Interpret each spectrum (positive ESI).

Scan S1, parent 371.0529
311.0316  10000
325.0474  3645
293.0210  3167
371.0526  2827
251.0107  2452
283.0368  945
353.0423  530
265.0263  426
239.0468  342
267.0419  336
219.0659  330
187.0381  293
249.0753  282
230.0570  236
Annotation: C16H16ClO8+; most likely C16H15ClO8 as [M+H]+. No structure assigned. Retention time: 4.0 min.
Peak formulas, by exact mass: 371.0526 C16H16ClO8+ (precursor); 353.0423 C16H14ClO7+ (loss of H2O); 325.0474 C15H14ClO6+ (loss of CH2O2); 311.0316 C14H12ClO6+ (loss of C2H4O2); 293.0210 C14H10ClO5+ (loss of C2H6O3); 283.0368 C13H12ClO5+ (loss of C3H4O3); 265.0263 C13H10ClO4+; 251.0107 C12H8ClO4+

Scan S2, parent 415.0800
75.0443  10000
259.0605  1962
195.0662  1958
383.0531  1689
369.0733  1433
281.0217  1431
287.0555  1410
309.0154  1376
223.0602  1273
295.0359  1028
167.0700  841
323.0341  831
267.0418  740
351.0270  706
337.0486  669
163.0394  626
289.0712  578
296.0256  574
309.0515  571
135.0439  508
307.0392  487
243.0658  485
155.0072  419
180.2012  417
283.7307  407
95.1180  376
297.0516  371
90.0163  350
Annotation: Neutral losses: CH4O to 383.0531, CH2O2 to 369.0733. By mass alone: 75.0443 C3H7O2+. No formula scored well. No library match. Retention time: 3.6 min.

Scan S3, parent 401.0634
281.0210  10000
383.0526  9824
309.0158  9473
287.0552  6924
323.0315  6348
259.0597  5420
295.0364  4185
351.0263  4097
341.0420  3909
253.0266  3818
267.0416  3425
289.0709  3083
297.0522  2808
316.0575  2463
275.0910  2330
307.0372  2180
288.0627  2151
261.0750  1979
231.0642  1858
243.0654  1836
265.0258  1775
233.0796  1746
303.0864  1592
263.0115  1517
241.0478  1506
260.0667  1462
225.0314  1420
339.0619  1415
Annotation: Likely metal adduct ion. Retention time: 3.1 min.

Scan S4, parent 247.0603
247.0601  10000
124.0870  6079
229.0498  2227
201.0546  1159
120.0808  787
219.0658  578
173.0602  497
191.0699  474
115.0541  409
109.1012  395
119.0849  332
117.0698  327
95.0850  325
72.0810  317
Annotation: Neutral losses: H2O to 229.0498, CH2O2 to 201.0546. By mass alone: 124.0870 C6H10N3+, 117.0698 C9H9+, 115.0541 C9H7+, 72.0810 C4H10N+. No formula scored well. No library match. Retention time: 3.3 min.

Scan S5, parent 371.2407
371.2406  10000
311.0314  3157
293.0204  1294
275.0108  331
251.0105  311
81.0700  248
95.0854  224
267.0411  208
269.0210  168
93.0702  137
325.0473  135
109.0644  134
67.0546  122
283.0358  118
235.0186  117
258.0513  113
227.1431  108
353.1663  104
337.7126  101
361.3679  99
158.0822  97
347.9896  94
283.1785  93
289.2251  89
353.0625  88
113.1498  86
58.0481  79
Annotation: By mass alone: 95.0854 C7H11+, 81.0700 C6H9+. No formula scored well. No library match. Retention time: 3.9 min.

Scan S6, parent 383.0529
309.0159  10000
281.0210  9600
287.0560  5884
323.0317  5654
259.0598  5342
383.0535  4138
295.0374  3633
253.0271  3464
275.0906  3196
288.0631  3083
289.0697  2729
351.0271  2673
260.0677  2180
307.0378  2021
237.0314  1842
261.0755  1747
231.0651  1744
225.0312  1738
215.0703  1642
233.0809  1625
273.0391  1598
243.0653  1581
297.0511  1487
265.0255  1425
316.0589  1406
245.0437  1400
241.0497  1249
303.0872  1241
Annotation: C17H16ClO8+; most likely C17H15ClO8 as [M+H]+. No structure assigned. Retention time: 3.1 min.
Peak formulas, by exact mass: 383.0535 C17H16ClO8+ (precursor); 351.0271 C16H12ClO7+ (loss of CH4O); 323.0317 C15H12ClO6+ (loss of C2H4O2); 309.0159 C14H10ClO6+ (loss of C3H6O2); 303.0872 C16H15O6+ (loss of CHClO2); 295.0374 C14H12ClO5+ (loss of C3H4O3); 289.0697 C15H13O6+ (loss of C2H3ClO2); 288.0631 C15H12O6+•; 281.0210 C13H10ClO5+; 275.0906 C15H15O5+; 273.0391 C14H9O6+; 265.0255 C13H10ClO4+; 261.0755 C14H13O5+; 260.0677 C14H12O5+•; 259.0598 C14H11O5+; 253.0271 C12H10ClO4+; 245.0437 C13H9O5+; 243.0653 C14H11O4+; 241.0497 C14H9O4+; 237.0314 C12H10ClO3+; 233.0809 C13H13O4+; 231.0651 C13H11O4+; 225.0312 C11H10ClO3+; 215.0703 C13H11O3+

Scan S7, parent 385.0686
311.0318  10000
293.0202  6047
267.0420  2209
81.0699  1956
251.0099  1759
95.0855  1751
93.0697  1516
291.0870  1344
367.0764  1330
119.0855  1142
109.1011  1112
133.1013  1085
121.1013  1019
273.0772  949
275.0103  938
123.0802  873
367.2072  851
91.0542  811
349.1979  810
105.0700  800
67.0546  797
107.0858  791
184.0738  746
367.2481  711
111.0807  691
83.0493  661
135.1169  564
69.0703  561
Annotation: By mass alone: 123.0802 C8H11O+, 119.0855 C9H11+, 111.0807 C7H11O+, 109.1011 C8H13+, 107.0858 C8H11+, 105.0700 C8H9+, 95.0855 C7H11+, 93.0697 C7H9+, 91.0542 C7H7+, 83.0493 C5H7O+, 81.0699 C6H9+, 69.0703 C5H9+, 67.0546 C5H7+. Tentative formulas, best first: C17H18ClO8+ 0.27; C18H18KO7+ 0.09. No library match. Retention time: 4.0 min.

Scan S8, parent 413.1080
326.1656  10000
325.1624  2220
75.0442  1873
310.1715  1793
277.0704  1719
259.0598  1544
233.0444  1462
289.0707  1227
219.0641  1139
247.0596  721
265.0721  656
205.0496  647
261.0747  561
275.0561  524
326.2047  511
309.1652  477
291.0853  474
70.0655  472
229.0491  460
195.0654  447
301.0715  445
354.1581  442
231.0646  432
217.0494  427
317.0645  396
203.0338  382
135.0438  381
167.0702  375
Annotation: Neutral losses: C6H12O6 to 233.0444. By mass alone: 75.0442 C3H7O2+. No formula scored well. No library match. Retention time: 2.9 min.

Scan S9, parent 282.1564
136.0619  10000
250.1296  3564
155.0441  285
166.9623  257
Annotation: Neutral losses: CH4O to 250.1296. By mass alone: 136.0619 C5H6N5+. Commonly read as 136.0619 (protonated adenine), though other structures fit. Tentative formulas, best first: C12H20N5O3+ 0.29. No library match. Retention time: 0.5 min.

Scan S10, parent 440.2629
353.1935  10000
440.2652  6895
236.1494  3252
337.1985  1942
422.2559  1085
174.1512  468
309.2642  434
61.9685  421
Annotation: Tentative formulas, best first: C21H39NNaO7+ 0.32. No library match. Retention time: 3.7 min.

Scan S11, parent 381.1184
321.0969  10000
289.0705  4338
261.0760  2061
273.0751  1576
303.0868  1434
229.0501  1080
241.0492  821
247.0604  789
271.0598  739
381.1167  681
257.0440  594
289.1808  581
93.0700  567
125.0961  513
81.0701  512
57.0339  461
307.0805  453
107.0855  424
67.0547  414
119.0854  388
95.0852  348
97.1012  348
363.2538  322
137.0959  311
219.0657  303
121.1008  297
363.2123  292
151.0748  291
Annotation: C18H21O9+; most likely C18H20O9 as [M+H]+. No structure assigned. Retention time: 3.8 min.
Peak formulas, by exact mass: 381.1167 C18H21O9+ (precursor); 321.0969 C16H17O7+ (loss of C2H4O2); 307.0805 C15H15O7+ (loss of C3H6O2); 303.0868 C16H15O6+ (loss of C2H6O3); 289.0705 C15H13O6+ (loss of C3H8O3); 273.0751 C15H13O5+; 271.0598 C15H11O5+; 261.0760 C14H13O5+; 247.0604 C13H11O5+; 229.0501 C13H9O4+; 125.0961 C8H13O+; 107.0855 C8H11+; 93.0700 C7H9+; 81.0701 C6H9+; 67.0547 C5H7+; 57.0339 C3H5O+

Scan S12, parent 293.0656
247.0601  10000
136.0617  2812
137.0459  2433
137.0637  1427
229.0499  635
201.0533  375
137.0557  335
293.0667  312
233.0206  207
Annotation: C14H13O7+; most likely C14H12O7 as [M+H]+. No structure assigned. Retention time: 3.2 min.
Peak formulas, by exact mass: 293.0667 C14H13O7+ (precursor); 247.0601 C13H11O5+ (loss of CH2O2); 229.0499 C13H9O4+ (loss of CH2O2 + H2O)

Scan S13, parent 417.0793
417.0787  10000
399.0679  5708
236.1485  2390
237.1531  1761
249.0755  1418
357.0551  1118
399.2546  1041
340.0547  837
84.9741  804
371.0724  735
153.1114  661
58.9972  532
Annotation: Composition C18H18NaO10+; not identified further. Another ion of the same compound would help confirm this. Retention time: 3.3 min.

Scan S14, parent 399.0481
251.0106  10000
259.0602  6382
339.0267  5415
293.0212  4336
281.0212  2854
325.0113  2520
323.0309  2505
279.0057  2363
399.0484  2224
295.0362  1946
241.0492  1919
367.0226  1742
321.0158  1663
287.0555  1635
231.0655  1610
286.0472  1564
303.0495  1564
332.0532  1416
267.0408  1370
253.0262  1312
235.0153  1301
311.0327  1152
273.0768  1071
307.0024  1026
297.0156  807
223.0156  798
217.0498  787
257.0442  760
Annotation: Best ion formula, uncertain: C17H16ClO9+. Retention time: 3.2 min.
Peak formulas, by exact mass: 399.0484 C17H16ClO9+ (precursor); 339.0267 C15H12ClO7+ (loss of C2H4O2); 332.0532 C16H12O8+•; 325.0113 C14H10ClO7+ (loss of C3H6O2); 323.0309 C15H12ClO6+ (loss of C2H4O3); 321.0158 C15H10ClO6+ (loss of C2H6O3); 303.0495 C15H11O7+ (loss of C2H5ClO2); 297.0156 C13H10ClO6+; 295.0362 C14H12ClO5+; 293.0212 C14H10ClO5+; 287.0555 C15H11O6+; 286.0472 C15H10O6+•; 281.0212 C13H10ClO5+; 279.0057 C13H8ClO5+; 259.0602 C14H11O5+; 257.0442 C14H9O5+; 253.0262 C12H10ClO4+; 251.0106 C12H8ClO4+; 241.0492 C14H9O4+; 235.0153 C12H8ClO3+; 231.0655 C13H11O4+; 223.0156 C11H8ClO3+; 217.0498 C12H9O4+

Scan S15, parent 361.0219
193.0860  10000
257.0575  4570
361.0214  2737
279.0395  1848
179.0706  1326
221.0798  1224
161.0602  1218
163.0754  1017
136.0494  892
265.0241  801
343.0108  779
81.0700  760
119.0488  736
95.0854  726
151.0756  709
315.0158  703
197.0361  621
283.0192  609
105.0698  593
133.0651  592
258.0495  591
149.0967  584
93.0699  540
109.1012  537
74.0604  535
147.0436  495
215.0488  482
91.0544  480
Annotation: By mass alone: 151.0756 C9H11O2+, 119.0488 C8H7O+, 109.1012 C8H13+, 105.0698 C8H9+, 95.0854 C7H11+, 93.0699 C7H9+, 81.0700 C6H9+, 74.0604 C3H8NO+. No formula scored well. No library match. Retention time: 3.9 min.

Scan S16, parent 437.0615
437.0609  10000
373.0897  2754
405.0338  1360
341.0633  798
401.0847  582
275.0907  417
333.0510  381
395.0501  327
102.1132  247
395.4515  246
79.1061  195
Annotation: Neutral losses: HCl to 401.0847, C2H2O to 395.0501. No formula scored well. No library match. Retention time: 3.5 min.

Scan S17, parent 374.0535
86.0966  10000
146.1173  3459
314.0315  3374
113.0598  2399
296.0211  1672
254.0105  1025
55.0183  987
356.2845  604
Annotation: Neutral losses: C2H4O2 to 314.0315. By mass alone: 146.1173 C7H16NO2+, 113.0598 C6H9O2+, 86.0966 C5H12N+. Commonly read as 86.0966 (leucine or isoleucine immonium), though other structures fit. No formula scored well. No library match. Retention time: 3.7 min.

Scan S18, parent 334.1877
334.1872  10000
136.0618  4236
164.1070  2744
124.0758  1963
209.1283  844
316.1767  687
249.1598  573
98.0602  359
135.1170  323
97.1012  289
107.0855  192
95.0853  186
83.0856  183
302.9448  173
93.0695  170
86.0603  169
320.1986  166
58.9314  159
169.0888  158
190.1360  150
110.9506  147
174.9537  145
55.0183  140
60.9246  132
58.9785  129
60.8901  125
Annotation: Neutral losses: H2O to 316.1767. Tentative formulas, best first: C16H24N5O3+ 0.80. The first would be C16H23N5O3 as [M+H]+. If C16H24N5O3+: assigned ions: 316.1767 C16H22N5O2+, 249.1598 C14H21N2O2+, 209.1283 C11H17N2O2+, 164.1070 C10H14NO+, 136.0618 C5H6N5+, 124.0758 C7H10NO+, 107.0855 C8H11+, 98.0602 C5H8NO+, 97.1012 C7H13+, 95.0853 C7H11+, 93.0695 C7H9+, 83.0856 C6H11+. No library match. Retention time: 3.0 min.

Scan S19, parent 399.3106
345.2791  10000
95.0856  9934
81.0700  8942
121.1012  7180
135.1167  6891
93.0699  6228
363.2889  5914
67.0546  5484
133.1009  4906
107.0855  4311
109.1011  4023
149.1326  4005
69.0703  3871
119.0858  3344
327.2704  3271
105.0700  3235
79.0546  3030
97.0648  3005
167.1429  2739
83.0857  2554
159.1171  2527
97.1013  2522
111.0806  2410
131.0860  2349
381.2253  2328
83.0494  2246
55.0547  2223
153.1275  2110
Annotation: Best ion formula, uncertain: C23H43O5+. The call may need more than this one scan. Retention time: 4.1 min.
Peak formulas, by exact mass: 363.2889 C23H39O3+ (loss of 2 H2O); 345.2791 C23H37O2+ (loss of 3 H2O); 167.1429 C11H19O+; 159.1171 C12H15+; 153.1275 C10H17O+; 149.1326 C11H17+; 119.0858 C9H11+; 111.0806 C7H11O+; 109.1011 C8H13+; 107.0855 C8H11+; 105.0700 C8H9+; 97.1013 C7H13+; 97.0648 C6H9O+; 95.0856 C7H11+; 93.0699 C7H9+; 83.0857 C6H11+; 83.0494 C5H7O+; 81.0700 C6H9+; 79.0546 C6H7+; 69.0703 C5H9+; 67.0546 C5H7+; 55.0547 C4H7+

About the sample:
Source given for the study: environmental samples
Acquired on: Q Exactive
Preparation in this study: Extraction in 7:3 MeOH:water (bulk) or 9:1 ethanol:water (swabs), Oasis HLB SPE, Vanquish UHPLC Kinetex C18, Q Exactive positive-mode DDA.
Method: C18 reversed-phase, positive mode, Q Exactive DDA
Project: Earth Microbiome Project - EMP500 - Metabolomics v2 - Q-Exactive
